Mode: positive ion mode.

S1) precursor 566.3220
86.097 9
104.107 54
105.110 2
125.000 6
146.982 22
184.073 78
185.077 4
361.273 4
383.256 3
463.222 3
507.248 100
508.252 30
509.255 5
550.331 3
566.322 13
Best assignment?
A weak lead: LPC 20:4, C28H50NO7P, [M+Na]+. RT 416 s.
Peak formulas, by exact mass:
m/z 86.097 C5H12N+
m/z 104.107 C5H14NO+
m/z 146.982 C2H5NaO4P+
m/z 361.273 C23H37O3+
m/z 507.248 C25H41NaO7P+ loss of C3H9N
m/z 566.322 C28H50NNaO7P+ precursor

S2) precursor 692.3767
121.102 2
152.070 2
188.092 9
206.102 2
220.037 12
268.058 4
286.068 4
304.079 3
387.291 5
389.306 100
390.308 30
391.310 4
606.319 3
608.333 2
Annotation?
Likely formula C33H58NO12P ([M+H]+, ion C33H59NO12P+). RT 423 s.
Peak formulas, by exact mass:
m/z 188.092 C8H14NO4+
m/z 220.037 C7H11NO5P+
m/z 268.058 C8H15NO7P+
m/z 389.306 C25H41O3+
Candidates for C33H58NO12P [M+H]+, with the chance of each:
0.11 CCCCCC=CCC=CCC=CCC=CCCCCCC(=O)OC(CO)COP(=O)(O)OCCNCC1(O)OCC(O)C(O)C1O (in silico)
0.03 CCCCCC=CCC=CCC=CCC=CCCCCCC(=O)OCC(O)COP(=O)(O)OCCNCC1(O)OCC(O)C(O)C1O (in silico)
0.86 other

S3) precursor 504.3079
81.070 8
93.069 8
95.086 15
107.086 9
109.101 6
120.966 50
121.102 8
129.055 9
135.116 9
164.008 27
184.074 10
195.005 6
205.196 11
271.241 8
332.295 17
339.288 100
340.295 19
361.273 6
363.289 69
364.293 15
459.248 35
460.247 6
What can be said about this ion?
Ion formula probably C25H47NO7P+. RT 428 s.
Peak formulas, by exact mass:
m/z 81.070 C6H9+
m/z 93.069 C7H9+
m/z 95.086 C7H11+
m/z 107.086 C8H11+
m/z 109.101 C8H13+
m/z 121.102 C9H13+
m/z 129.055 C6H9O3+
m/z 135.116 C10H15+
m/z 195.005 C5H8O6P+
m/z 205.196 C15H25+
m/z 271.241 C20H31+
m/z 332.295 C22H38NO+ loss of C3H9O6P
m/z 339.288 C21H39O3+ loss of C4H8NO4P
m/z 361.273 C23H37O3+ loss of C2H10NO4P
m/z 363.289 C23H39O3+ loss of C2H8NO4P
m/z 460.247 C22H39NO7P+ loss of C3H8

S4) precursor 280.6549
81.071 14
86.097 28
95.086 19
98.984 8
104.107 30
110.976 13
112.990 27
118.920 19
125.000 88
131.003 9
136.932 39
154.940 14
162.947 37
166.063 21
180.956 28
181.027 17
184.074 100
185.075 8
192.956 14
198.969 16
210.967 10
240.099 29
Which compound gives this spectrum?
Reads as inorganic or metal-containing ion. This scan alone may not settle the call. RT 430 s.

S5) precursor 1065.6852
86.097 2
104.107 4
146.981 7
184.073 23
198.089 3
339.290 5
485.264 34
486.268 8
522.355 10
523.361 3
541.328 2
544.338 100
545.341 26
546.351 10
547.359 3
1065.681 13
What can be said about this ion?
Composition C52H104N2NaO14P2+; not identified further. Some main peaks are unassigned, so the spectrum may be mixed. RT 430 s.

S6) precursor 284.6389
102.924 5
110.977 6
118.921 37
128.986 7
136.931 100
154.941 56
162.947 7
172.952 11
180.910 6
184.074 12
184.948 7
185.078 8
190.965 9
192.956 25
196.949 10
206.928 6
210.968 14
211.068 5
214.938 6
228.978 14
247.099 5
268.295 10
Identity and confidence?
Reads as inorganic or metal-containing ion. RT 435 s.

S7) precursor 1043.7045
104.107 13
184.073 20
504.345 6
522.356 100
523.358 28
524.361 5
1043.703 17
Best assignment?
Composition C52H105N2O14P2+; not identified further. Some main peaks are unassigned, so the spectrum may be mixed. RT 436 s.

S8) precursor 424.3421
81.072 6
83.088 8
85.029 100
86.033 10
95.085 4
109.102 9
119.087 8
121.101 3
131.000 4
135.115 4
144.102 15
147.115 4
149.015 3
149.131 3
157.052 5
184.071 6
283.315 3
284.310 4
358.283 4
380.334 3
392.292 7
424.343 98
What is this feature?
Composition C25H46NO4+; not identified further. This scan alone may not settle the call. RT 438 s.
Peak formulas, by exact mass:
m/z 85.029 C4H5O2+
m/z 95.085 C7H11+
m/z 109.102 C8H13+
m/z 144.102 C7H14NO2+
m/z 424.343 C25H46NO4+ precursor

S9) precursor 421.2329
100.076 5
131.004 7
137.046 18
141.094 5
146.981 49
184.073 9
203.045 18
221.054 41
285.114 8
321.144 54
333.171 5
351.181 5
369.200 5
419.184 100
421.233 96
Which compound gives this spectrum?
Composition C18H39NaO7P+; not identified further. RT 446 s.

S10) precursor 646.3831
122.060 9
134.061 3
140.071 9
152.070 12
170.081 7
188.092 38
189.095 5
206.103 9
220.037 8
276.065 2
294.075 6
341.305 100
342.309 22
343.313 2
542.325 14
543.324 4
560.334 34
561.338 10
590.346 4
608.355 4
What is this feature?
Fragments with one fitting formula: 170.081 C8H12NO3+, 152.070 C8H10NO2+, 140.071 C7H10NO2+, 122.060 C7H8NO+. RT 448 s.

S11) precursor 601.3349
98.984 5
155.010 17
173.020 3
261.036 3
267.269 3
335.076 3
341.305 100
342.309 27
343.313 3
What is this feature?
Likely the lipid LPI 18:0 (C27H53O12P, [M+H]+). RT 451 s.
Peak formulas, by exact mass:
m/z 98.984 H4O4P+
m/z 155.010 C3H8O5P+
m/z 341.305 C21H41O3+

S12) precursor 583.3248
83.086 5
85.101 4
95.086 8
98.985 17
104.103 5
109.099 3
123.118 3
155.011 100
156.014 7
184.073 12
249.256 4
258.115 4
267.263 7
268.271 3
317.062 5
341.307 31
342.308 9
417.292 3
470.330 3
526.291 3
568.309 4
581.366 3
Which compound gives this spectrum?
Likely the lipid LPI 18:0 (C27H53O12P, [M+H-H2O]+). RT 451 s.
Peak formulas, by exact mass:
m/z 83.086 C6H11+
m/z 95.086 C7H11+
m/z 98.985 H4O4P+
m/z 155.011 C3H8O5P+

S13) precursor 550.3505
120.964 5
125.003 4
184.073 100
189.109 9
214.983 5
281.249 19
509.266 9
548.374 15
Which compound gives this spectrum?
Likely formula C27H52NO8P ([M+H]+, ion C27H53NO8P+). RT 452 s.
Peak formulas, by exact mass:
m/z 281.249 C18H33O2+

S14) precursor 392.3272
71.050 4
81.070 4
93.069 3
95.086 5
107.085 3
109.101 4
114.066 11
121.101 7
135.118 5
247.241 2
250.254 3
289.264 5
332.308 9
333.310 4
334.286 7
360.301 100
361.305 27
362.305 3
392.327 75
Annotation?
Candidate ion formulas, none certain: C23H42N3O2+ 0.44. Neutral losses: CH4O to 360.301. Fragments with one fitting formula: 121.101 C9H13+, 114.066 C4H8N3O+, 95.086 C7H11+. RT 455 s.

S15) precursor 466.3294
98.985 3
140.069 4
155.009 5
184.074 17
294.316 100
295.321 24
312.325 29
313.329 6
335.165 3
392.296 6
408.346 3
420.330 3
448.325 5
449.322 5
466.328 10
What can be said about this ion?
Likely formula C23H48NO6P ([M+H]+, ion C23H49NO6P+). This scan alone may not settle the call. RT 474 s.
Peak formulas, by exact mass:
m/z 294.316 C20H40N+ loss of C3H9O6P
m/z 312.325 C20H42NO+ loss of C3H7O5P
m/z 466.328 C23H49NO6P+ precursor

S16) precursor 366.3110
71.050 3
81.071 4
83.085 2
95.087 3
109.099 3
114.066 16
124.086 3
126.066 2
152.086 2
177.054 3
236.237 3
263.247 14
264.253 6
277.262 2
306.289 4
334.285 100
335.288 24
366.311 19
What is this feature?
Ion formula probably C21H40N3O2+. RT 475 s.
Peak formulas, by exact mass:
m/z 114.066 C4H8N3O+
m/z 263.247 C17H31N2+ loss of C4H9NO2
m/z 334.285 C20H36N3O+ loss of CH4O
m/z 366.311 C21H40N3O2+ precursor

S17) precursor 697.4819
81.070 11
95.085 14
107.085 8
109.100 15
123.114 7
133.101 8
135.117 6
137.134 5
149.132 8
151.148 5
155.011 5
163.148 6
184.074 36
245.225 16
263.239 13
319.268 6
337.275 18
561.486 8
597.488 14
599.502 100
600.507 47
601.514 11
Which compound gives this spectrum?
Fragments with one fitting formula: 163.148 C12H19+, 151.148 C11H19+, 149.132 C11H17+, 135.117 C10H15+, 133.101 C10H13+, 81.070 C6H9+. RT 479 s.

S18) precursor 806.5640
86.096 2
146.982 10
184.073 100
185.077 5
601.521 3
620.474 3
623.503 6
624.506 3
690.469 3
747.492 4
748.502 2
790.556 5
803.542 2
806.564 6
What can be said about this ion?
Ion formula probably C44H82NNaO8P+. Class: Glycerophospholipids. This scan alone may not settle the call. RT 484 s.
Peak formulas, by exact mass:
m/z 146.982 C2H5NaO4P+
m/z 806.564 C44H82NNaO8P+ precursor

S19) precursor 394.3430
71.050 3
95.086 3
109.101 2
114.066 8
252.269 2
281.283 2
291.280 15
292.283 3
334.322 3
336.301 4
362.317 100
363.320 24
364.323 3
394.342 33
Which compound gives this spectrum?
Candidate ion formulas, none certain: C23H44N3O2+ 0.71. Top candidate: [M+H]+ of C23H43N3O2. Under C23H44N3O2+: assigned ions: 362.317 C22H40N3O+, 291.280 C19H35N2+, 114.066 C4H8N3O+. Neutral losses: CH4O to 362.317. RT 486 s.

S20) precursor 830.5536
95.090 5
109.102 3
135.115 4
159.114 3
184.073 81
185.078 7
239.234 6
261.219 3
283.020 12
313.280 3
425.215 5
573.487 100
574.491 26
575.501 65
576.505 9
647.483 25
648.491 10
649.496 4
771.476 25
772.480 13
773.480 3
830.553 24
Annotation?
Ion formula probably C44H81NO11P+. RT 487 s.
Peak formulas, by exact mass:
m/z 573.487 C37H65O4+
m/z 830.553 C44H81NO11P+ precursor

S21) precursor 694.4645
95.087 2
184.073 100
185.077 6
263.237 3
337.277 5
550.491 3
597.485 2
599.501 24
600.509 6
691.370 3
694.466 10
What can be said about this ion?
Likely the lipid PC 27:1;O2 (C35H68NO10P, [M+H]+). This scan alone may not settle the call. RT 496 s.

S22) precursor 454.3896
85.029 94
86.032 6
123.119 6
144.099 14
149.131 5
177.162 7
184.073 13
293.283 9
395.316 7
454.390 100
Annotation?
A weak lead: CAR 20:1, C27H52NO4, [M]+. RT 498 s.
Peak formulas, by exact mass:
m/z 85.029 C4H5O2+
m/z 395.316 C24H43O4+ loss of C3H9N
m/z 454.390 C27H52NO4+ precursor

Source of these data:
Source given for the study: food metagenome
MS platform: maXis
Preparation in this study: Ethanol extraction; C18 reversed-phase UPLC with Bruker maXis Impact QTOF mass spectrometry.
Run details: extract: ethanol; material: food; method: C18 RP-UPLC, Bruker maXis Impact QTOF
Dataset: ONR - Human Diet - QTOF
Repository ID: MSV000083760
